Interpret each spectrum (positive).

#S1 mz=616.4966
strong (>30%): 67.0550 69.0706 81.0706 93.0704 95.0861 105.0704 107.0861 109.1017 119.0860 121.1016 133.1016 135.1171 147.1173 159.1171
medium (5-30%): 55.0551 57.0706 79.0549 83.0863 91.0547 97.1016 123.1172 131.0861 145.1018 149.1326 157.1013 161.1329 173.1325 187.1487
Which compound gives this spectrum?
Fragments with one fitting formula: 173.1325 C13H17+, 161.1329 C12H17+, 157.1013 C12H13+, 149.1326 C11H17+, 131.0861 C10H11+, 123.1172 C9H15+, 119.0860 C9H11+, 109.1017 C8H13+, 107.0861 C8H11+, 105.0704 C8H9+, 97.1016 C7H13+, 95.0861 C7H11+, 93.0704 C7H9+, 91.0547 C7H7+. Commonly read as 91.0547 (benzyl or tropylium), though other structures fit. No confident formula. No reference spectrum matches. Retention 8.2 min.

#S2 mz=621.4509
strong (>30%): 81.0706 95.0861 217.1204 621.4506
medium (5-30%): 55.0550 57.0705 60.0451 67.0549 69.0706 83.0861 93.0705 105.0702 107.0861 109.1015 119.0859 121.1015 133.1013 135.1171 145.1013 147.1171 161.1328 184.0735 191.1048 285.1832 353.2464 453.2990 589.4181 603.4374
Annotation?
Fragments with one fitting formula: 161.1328 C12H17+, 119.0859 C9H11+, 109.1015 C8H13+, 107.0861 C8H11+, 105.0702 C8H9+, 95.0861 C7H11+, 93.0705 C7H9+, 83.0861 C6H11+. No confident formula. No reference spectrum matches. Retention 8.2 min.

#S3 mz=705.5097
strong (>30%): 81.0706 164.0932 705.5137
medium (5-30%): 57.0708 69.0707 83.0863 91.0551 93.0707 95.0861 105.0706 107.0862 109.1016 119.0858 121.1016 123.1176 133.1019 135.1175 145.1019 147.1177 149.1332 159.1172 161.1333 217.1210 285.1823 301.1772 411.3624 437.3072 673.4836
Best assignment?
Fragments with one fitting formula: 164.0932 C7H10N5+, 149.1332 C11H17+, 119.0858 C9H11+, 109.1016 C8H13+, 107.0862 C8H11+, 95.0861 C7H11+. No confident formula. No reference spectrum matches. Retention 8.2 min.

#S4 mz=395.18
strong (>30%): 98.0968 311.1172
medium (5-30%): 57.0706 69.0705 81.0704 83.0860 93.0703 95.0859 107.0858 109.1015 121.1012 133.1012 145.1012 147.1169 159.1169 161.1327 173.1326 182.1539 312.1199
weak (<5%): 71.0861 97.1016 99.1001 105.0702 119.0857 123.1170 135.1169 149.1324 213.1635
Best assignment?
Fragments with one fitting formula: 173.1326 C13H17+, 161.1327 C12H17+, 109.1015 C8H13+, 107.0858 C8H11+, 98.0968 C6H12N+, 95.0859 C7H11+, 93.0703 C7H9+, 83.0860 C6H11+, 81.0704 C6H9+. No confident formula. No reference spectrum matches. Retention 8.2 min.

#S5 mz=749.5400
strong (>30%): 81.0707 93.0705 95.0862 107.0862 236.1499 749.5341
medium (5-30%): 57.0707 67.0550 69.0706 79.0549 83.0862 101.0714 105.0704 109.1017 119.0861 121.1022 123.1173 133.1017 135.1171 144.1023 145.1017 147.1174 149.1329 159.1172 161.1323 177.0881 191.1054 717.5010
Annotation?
Fragments with one fitting formula: 161.1323 C12H17+, 149.1329 C11H17+, 144.1023 C7H14NO2+, 123.1173 C9H15+, 119.0861 C9H11+, 109.1017 C8H13+, 107.0862 C8H11+, 105.0704 C8H9+, 101.0714 C4H9N2O+, 95.0862 C7H11+, 93.0705 C7H9+, 79.0549 C6H7+. No confident formula. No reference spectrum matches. Retention 8.2 min.

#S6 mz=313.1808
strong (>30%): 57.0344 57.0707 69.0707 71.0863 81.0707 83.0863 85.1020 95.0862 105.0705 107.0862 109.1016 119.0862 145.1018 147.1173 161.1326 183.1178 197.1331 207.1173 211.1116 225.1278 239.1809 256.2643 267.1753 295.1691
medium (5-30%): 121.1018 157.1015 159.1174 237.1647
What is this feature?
Fragments with one fitting formula: 161.1326 C12H17+, 157.1015 C12H13+, 119.0862 C9H11+, 109.1016 C8H13+, 107.0862 C8H11+, 105.0705 C8H9+, 95.0862 C7H11+. No confident formula. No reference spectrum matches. Retention 8.2 min.

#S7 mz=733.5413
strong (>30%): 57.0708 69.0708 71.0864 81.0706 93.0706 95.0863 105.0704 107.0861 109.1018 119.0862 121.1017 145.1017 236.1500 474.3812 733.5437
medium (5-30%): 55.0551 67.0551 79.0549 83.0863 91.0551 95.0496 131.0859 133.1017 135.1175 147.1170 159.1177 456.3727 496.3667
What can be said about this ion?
Fragments with one fitting formula: 131.0859 C10H11+, 119.0862 C9H11+, 109.1018 C8H13+, 107.0861 C8H11+, 105.0704 C8H9+, 95.0496 C6H7O+. No confident formula. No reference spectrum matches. Retention 8.2 min.

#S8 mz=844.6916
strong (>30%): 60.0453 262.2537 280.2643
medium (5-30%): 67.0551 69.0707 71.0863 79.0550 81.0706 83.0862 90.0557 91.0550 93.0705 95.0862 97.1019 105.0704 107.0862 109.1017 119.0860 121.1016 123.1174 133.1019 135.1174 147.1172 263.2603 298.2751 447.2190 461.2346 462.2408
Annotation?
Fragments with one fitting formula: 123.1174 C9H15+, 119.0860 C9H11+, 109.1017 C8H13+, 107.0862 C8H11+, 105.0704 C8H9+. No confident formula. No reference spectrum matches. Retention 8.2 min.

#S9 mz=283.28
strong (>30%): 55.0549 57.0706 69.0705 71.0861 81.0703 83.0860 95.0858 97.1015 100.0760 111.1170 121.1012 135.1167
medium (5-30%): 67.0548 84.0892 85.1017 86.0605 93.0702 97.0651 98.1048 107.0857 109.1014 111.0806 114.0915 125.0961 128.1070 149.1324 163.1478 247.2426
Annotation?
Fragments with one fitting formula: 83.0860 C6H11+, 81.0703 C6H9+, 71.0861 C5H11+, 69.0705 C5H9+, 67.0548 C5H7+. No confident formula. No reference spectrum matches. Retention 8.2 min.

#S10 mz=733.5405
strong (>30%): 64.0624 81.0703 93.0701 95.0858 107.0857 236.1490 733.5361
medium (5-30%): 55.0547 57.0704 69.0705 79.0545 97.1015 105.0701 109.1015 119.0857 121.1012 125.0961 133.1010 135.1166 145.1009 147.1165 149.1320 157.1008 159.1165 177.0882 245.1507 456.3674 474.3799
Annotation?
Fragments with one fitting formula: 125.0961 C8H13O+, 119.0857 C9H11+, 109.1015 C8H13+, 107.0857 C8H11+, 105.0701 C8H9+, 97.1015 C7H13+, 95.0858 C7H11+, 93.0701 C7H9+, 81.0703 C6H9+, 79.0545 C6H7+, 69.0705 C5H9+, 57.0704 C4H9+, 55.0547 C4H7+. No confident formula. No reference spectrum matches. Retention 8.2 min.

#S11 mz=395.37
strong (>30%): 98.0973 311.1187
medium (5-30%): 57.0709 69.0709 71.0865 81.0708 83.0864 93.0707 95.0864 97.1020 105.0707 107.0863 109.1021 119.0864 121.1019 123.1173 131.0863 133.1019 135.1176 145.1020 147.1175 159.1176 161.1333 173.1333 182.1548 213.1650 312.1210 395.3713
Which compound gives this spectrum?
Fragments with one fitting formula: 173.1333 C13H17+, 131.0863 C10H11+, 123.1173 C9H15+. No confident formula. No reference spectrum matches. Retention 8.3 min.

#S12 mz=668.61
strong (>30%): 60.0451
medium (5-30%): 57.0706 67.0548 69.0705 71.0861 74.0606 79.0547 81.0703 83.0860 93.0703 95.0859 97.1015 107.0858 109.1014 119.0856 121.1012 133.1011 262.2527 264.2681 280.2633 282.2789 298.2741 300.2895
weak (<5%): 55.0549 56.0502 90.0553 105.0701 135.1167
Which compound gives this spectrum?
Fragments with one fitting formula: 119.0856 C9H11+, 109.1014 C8H13+, 107.0858 C8H11+, 97.1015 C7H13+, 95.0859 C7H11+, 93.0703 C7H9+, 83.0860 C6H11+, 81.0703 C6H9+, 79.0547 C6H7+, 74.0606 C3H8NO+, 71.0861 C5H11+, 69.0705 C5H9+, 67.0548 C5H7+. No confident formula. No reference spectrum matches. Retention 8.3 min.

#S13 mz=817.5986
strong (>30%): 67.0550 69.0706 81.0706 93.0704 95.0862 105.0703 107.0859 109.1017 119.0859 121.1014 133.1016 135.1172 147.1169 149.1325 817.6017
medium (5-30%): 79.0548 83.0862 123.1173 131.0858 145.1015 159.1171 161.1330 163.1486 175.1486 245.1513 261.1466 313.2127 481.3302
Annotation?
Fragments with one fitting formula: 163.1486 C12H19+, 161.1330 C12H17+, 149.1325 C11H17+, 131.0858 C10H11+, 123.1173 C9H15+, 119.0859 C9H11+, 109.1017 C8H13+, 107.0859 C8H11+, 105.0703 C8H9+, 95.0862 C7H11+, 93.0704 C7H9+, 79.0548 C6H7+. No confident formula. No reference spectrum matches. Retention 8.4 min.

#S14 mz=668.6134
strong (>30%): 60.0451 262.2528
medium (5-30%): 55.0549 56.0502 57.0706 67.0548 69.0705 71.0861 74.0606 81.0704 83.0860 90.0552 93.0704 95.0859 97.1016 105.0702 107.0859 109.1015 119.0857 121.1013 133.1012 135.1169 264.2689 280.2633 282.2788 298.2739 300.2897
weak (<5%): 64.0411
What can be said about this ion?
Fragments with one fitting formula: 119.0857 C9H11+, 109.1015 C8H13+, 107.0859 C8H11+, 105.0702 C8H9+, 97.1016 C7H13+, 95.0859 C7H11+, 93.0704 C7H9+, 90.0552 C3H8NO2+, 83.0860 C6H11+, 81.0704 C6H9+, 74.0606 C3H8NO+, 71.0861 C5H11+, 69.0705 C5H9+, 67.0548 C5H7+. No confident formula. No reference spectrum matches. Retention 8.4 min.

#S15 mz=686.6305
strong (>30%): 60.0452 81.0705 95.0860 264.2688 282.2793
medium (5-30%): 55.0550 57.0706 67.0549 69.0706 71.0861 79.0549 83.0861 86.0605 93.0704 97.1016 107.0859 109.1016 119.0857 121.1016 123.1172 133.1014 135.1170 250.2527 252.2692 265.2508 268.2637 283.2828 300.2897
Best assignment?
Fragments with one fitting formula: 123.1172 C9H15+, 119.0857 C9H11+, 109.1016 C8H13+, 107.0859 C8H11+, 97.1016 C7H13+, 95.0860 C7H11+, 93.0704 C7H9+, 86.0605 C4H8NO+, 83.0861 C6H11+, 81.0705 C6H9+, 71.0861 C5H11+. No confident formula. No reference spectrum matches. Retention 8.4 min.

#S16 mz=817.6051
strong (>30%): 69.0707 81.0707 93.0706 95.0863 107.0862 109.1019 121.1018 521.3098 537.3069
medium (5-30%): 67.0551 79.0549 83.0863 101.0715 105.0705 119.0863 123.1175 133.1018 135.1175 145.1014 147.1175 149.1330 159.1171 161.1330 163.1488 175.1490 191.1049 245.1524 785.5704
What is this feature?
Fragments with one fitting formula: 163.1488 C12H19+, 161.1330 C12H17+, 149.1330 C11H17+, 123.1175 C9H15+, 107.0862 C8H11+, 105.0705 C8H9+, 101.0715 C4H9N2O+. No confident formula. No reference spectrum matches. Retention 8.4 min.

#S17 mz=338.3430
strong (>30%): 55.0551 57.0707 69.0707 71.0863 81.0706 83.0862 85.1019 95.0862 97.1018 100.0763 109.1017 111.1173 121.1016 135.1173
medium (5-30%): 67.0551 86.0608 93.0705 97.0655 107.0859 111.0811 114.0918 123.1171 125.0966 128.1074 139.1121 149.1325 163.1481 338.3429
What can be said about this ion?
Fragments with one fitting formula: 139.1121 C9H15O+, 128.1074 C7H14NO+, 125.0966 C8H13O+, 123.1171 C9H15+, 114.0918 C6H12NO+, 111.1173 C8H15+, 111.0811 C7H11O+, 109.1017 C8H13+, 107.0859 C8H11+, 100.0763 C5H10NO+, 97.1018 C7H13+, 97.0655 C6H9O+, 95.0862 C7H11+, 93.0705 C7H9+. No confident formula. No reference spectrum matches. Retention 8.4 min.

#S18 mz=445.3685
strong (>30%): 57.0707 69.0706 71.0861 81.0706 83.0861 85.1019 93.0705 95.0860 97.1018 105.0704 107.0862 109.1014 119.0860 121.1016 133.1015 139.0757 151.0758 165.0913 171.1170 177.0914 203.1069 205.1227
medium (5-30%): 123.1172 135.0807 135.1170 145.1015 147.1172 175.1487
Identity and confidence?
Fragments with one fitting formula: 171.1170 C13H15+, 165.0913 C10H13O2+, 151.0758 C9H11O2+, 139.0757 C8H11O2+, 135.0807 C9H11O+, 123.1172 C9H15+, 119.0860 C9H11+, 109.1014 C8H13+, 105.0704 C8H9+, 97.1018 C7H13+, 95.0860 C7H11+, 93.0705 C7H9+, 83.0861 C6H11+, 71.0861 C5H11+. No confident formula. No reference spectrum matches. Retention 8.4 min.

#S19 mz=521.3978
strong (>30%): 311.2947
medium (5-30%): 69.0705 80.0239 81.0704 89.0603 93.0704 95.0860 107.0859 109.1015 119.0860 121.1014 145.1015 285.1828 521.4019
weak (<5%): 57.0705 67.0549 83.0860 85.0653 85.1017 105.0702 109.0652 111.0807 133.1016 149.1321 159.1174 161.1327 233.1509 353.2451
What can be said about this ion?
Fragments with one fitting formula: 119.0860 C9H11+, 109.1015 C8H13+, 107.0859 C8H11+, 95.0860 C7H11+, 93.0704 C7H9+, 89.0603 C4H9O2+, 81.0704 C6H9+, 69.0705 C5H9+. No confident formula. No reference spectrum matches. Retention 8.5 min.

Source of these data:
Sample origin: Euphorbiaceae
MS platform: Q-Exactive Plus
Preparation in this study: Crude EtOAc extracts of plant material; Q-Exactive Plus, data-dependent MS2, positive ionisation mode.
Method: Q-Exactive Plus, ddMS2, positive mode
Material: plant crude extract
Setting: New Caledonia
Extract: ethyl acetate
Dataset: New Caledonian Euphorbiaceae part1
MassIVE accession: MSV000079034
